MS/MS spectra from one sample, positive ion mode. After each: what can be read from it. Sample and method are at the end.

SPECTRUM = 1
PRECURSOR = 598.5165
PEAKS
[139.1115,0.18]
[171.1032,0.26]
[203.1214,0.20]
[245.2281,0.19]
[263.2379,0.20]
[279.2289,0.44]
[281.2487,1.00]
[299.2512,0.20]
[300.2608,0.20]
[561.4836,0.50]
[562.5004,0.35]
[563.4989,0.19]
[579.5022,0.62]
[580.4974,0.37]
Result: Ion formula probably C36H69O6+. What was isolated is the M+1 isotope of that ion. Observed at 6.0 min.

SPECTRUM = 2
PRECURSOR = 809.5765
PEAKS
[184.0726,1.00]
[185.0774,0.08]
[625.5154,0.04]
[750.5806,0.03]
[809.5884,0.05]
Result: Ion formula probably C43H83N2NaO8P+. This ion alone may not settle the call. Observed at 6.1 min.

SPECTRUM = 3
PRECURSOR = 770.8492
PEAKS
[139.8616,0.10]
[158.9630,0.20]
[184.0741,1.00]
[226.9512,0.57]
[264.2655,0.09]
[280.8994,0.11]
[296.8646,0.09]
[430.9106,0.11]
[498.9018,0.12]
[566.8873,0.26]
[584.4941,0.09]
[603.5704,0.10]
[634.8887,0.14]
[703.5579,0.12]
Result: Likely salt cluster ion: C11H7O18F6Na10+. A better scan would help confirm this. Observed at 7.5 min.

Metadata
Organism or sample type: Homo sapiens
Instrument: maXis
Project: DrugMetabolism
Keywords: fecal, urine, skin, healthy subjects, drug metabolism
